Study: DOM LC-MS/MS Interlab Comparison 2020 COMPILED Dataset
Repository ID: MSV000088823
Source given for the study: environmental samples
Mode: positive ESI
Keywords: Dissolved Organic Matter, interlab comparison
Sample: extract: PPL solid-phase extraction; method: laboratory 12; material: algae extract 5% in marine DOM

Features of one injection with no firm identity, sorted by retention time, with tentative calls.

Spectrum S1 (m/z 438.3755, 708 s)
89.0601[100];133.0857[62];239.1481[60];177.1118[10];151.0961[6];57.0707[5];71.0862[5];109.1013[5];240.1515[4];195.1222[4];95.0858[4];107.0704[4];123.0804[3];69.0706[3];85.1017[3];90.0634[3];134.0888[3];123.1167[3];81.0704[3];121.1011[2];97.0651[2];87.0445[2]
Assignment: Low-mass fragments fit 89.0601 C4H9O2+, 71.0862 C5H11+, 57.0707 C4H9+. Possible markers: 89.0601 (polyethylene glycol unit).

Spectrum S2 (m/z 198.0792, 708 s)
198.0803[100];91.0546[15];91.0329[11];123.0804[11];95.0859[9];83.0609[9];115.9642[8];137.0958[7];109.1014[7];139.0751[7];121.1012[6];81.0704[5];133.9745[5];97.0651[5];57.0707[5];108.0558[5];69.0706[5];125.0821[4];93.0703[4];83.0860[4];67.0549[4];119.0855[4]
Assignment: Low-mass fragments fit 95.0859 C7H11+, 93.0703 C7H9+, 91.0546 C7H7+, 83.0860 C6H11+, 83.0609 C4H7N2+, 81.0704 C6H9+, 69.0706 C5H9+, 67.0549 C5H7+, 57.0707 C4H9+. Possible markers: 91.0546 (benzyl or tropylium).

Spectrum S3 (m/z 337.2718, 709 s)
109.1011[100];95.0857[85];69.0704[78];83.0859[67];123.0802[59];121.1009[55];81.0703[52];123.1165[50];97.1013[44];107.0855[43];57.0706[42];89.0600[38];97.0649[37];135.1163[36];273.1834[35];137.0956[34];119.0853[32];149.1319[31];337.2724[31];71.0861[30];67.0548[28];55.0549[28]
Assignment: Low-mass fragments fit 89.0600 C4H9O2+, 83.0859 C6H11+, 81.0703 C6H9+, 71.0861 C5H11+, 69.0704 C5H9+, 67.0548 C5H7+, 57.0706 C4H9+, 55.0549 C4H7+. Possible markers: 89.0600 (polyethylene glycol unit).

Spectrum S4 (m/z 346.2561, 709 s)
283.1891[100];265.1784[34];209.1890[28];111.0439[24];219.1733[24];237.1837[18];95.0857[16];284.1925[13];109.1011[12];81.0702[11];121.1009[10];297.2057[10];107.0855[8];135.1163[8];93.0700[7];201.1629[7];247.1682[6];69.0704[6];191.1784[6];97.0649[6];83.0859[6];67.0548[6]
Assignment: Low-mass fragments fit 83.0859 C6H11+, 81.0702 C6H9+, 69.0704 C5H9+, 67.0548 C5H7+.

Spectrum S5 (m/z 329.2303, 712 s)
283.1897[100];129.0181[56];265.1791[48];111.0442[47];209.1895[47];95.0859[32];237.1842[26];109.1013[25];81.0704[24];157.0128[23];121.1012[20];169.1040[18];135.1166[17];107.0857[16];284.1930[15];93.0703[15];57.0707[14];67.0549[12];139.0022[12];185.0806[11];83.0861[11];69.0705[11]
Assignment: Losses from the precursor: C2H6O to 283.1897. Low-mass fragments fit 95.0859 C7H11+, 93.0703 C7H9+, 83.0861 C6H11+, 81.0704 C6H9+, 69.0705 C5H9+, 67.0549 C5H7+, 57.0707 C4H9+.

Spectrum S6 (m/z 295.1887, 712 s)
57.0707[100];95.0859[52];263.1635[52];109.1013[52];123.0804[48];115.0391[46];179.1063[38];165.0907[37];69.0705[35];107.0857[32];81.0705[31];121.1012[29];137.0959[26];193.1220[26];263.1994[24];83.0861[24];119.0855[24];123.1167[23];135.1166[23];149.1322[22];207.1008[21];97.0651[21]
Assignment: Losses from the precursor: CH4O to 263.1635, C6H10O4 to 149.1322. Low-mass fragments fit 97.0651 C6H9O+, 95.0859 C7H11+, 83.0861 C6H11+, 81.0705 C6H9+, 69.0705 C5H9+, 57.0707 C4H9+.

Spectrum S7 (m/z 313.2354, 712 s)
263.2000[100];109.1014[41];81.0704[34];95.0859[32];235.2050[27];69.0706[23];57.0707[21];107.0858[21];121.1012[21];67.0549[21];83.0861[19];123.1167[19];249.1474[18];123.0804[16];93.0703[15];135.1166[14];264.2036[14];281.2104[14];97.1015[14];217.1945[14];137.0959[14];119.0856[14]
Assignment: Losses from the precursor: CH4O to 281.2104. Low-mass fragments fit 97.1015 C7H13+, 95.0859 C7H11+, 93.0703 C7H9+, 83.0861 C6H11+, 81.0704 C6H9+, 69.0706 C5H9+, 67.0549 C5H7+, 57.0707 C4H9+.

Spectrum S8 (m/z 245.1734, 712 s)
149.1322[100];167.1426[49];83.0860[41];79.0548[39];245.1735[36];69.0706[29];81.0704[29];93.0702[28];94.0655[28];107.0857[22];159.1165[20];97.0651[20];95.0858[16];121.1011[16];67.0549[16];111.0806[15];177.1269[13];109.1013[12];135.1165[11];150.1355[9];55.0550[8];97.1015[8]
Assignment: Low-mass fragments fit 97.1015 C7H13+, 97.0651 C6H9O+, 95.0858 C7H11+, 94.0655 C6H8N+, 83.0860 C6H11+, 81.0704 C6H9+.

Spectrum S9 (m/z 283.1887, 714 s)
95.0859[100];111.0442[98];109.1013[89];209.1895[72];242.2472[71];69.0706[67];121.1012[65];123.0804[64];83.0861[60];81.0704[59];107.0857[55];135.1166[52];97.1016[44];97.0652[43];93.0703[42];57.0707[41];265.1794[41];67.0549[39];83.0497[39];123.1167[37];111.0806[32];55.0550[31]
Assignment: Losses from the precursor: H2O to 265.1794, C2H2O3 to 209.1895. Low-mass fragments fit 97.1016 C7H13+, 83.0861 C6H11+, 83.0497 C5H7O+, 81.0704 C6H9+, 69.0706 C5H9+, 67.0549 C5H7+, 57.0707 C4H9+, 55.0550 C4H7+.

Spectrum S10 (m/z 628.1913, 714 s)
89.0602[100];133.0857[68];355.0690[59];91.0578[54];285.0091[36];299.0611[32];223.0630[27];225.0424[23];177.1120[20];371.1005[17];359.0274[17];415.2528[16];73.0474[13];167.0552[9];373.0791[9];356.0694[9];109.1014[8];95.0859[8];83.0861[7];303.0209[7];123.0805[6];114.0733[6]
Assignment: Low-mass fragments fit 95.0859 C7H11+, 89.0602 C4H9O2+, 83.0861 C6H11+. Possible markers: 89.0602 (polyethylene glycol unit).

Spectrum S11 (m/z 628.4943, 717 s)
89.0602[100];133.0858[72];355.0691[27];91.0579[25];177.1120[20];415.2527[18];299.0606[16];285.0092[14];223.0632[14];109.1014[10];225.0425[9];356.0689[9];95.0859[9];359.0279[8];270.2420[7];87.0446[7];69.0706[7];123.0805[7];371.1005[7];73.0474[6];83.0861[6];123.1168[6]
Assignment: Low-mass fragments fit 95.0859 C7H11+, 89.0602 C4H9O2+, 87.0446 C4H7O2+, 83.0861 C6H11+, 69.0706 C5H9+. Possible markers: 89.0602 (polyethylene glycol unit).

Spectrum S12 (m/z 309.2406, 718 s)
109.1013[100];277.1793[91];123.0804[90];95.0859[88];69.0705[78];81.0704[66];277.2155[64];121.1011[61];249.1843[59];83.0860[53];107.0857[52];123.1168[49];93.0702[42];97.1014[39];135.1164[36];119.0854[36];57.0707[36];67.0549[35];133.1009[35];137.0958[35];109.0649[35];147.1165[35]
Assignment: Losses from the precursor: CH4O to 277.2155. Low-mass fragments fit 97.1014 C7H13+, 95.0859 C7H11+, 93.0702 C7H9+, 83.0860 C6H11+, 81.0704 C6H9+, 69.0705 C5H9+, 67.0549 C5H7+, 57.0707 C4H9+.

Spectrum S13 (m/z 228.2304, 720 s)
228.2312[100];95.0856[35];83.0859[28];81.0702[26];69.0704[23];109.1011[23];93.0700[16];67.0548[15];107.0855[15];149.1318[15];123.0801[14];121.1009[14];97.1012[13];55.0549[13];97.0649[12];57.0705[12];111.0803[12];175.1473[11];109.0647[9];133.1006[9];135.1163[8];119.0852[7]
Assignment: No annotation.

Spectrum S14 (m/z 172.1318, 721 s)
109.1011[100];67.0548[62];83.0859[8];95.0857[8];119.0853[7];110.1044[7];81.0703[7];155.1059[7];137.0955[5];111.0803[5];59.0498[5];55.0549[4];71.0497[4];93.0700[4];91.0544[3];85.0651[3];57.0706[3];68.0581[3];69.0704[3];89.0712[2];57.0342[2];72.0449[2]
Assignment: Low-mass fragments fit 83.0859 C6H11+, 81.0703 C6H9+, 67.0548 C5H7+.

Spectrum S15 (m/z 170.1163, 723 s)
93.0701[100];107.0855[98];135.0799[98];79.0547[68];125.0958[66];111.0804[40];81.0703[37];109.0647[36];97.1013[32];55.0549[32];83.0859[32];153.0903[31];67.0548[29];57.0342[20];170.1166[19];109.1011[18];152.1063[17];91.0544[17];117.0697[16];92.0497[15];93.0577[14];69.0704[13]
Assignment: Losses from the precursor: NH3 to 153.0903, H2O to 152.1063, CH3NO to 125.0958, C3H9NO2 to 79.0547. Low-mass fragments fit 93.0701 C7H9+, 83.0859 C6H11+, 81.0703 C6H9+, 79.0547 C6H7+, 69.0704 C5H9+, 67.0548 C5H7+, 57.0342 C3H5O+, 55.0549 C4H7+.

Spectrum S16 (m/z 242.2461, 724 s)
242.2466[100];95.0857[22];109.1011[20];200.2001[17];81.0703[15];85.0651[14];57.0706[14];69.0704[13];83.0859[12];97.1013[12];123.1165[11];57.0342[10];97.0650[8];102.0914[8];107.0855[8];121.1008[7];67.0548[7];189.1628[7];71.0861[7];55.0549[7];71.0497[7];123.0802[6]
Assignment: Losses from the precursor: C3H6 to 200.2001.

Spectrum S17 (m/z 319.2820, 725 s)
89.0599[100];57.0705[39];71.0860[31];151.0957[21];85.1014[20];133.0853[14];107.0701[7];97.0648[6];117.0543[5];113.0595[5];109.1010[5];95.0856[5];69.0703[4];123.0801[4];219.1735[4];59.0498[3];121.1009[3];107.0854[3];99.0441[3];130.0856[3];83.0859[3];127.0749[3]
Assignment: Low-mass fragments fit 89.0599 C4H9O2+, 85.1014 C6H13+, 71.0860 C5H11+, 57.0705 C4H9+. Possible markers: 89.0599 (polyethylene glycol unit).

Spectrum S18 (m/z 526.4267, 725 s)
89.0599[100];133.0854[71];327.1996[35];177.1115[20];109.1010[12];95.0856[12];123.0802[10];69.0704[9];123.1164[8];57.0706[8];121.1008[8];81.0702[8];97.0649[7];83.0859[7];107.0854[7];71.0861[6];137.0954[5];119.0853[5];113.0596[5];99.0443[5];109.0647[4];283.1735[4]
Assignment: Low-mass fragments fit 89.0599 C4H9O2+, 83.0859 C6H11+, 81.0702 C6H9+, 71.0861 C5H11+, 69.0704 C5H9+, 57.0706 C4H9+. Possible markers: 89.0599 (polyethylene glycol unit).

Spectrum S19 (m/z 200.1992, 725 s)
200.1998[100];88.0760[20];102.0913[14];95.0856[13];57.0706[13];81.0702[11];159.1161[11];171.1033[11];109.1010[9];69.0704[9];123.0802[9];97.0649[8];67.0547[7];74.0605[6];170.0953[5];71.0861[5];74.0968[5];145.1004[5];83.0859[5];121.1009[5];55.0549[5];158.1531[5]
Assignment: Losses from the precursor: C3H6 to 158.1531. Low-mass fragments fit 88.0760 C4H10NO+.

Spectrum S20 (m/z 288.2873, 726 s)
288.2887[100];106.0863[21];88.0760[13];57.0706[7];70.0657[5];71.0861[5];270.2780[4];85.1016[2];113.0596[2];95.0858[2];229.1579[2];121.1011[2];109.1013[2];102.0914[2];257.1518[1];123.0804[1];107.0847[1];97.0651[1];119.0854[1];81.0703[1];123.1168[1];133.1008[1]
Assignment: Losses from the precursor: H2O to 270.2780. Low-mass fragments fit 88.0760 C4H10NO+, 85.1016 C6H13+, 81.0703 C6H9+, 71.0861 C5H11+, 70.0657 C4H8N+, 57.0706 C4H9+. Possible markers: 70.0657 (proline immonium).

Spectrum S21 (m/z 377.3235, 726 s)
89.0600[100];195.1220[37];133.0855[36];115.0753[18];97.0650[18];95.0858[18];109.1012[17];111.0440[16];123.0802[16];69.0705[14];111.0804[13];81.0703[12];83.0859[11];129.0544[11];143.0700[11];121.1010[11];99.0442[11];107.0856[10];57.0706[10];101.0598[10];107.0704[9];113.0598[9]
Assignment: Low-mass fragments fit 97.0650 C6H9O+, 95.0858 C7H11+, 89.0600 C4H9O2+, 83.0859 C6H11+, 81.0703 C6H9+, 69.0705 C5H9+, 57.0706 C4H9+. Possible markers: 89.0600 (polyethylene glycol unit).

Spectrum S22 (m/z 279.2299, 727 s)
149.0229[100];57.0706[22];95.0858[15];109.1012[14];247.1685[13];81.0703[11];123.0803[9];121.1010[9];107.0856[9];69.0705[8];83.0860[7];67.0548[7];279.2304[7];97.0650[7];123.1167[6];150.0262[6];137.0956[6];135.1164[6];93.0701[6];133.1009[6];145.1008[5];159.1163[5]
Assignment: Low-mass fragments fit 83.0860 C6H11+, 69.0705 C5H9+, 67.0548 C5H7+, 57.0706 C4H9+.
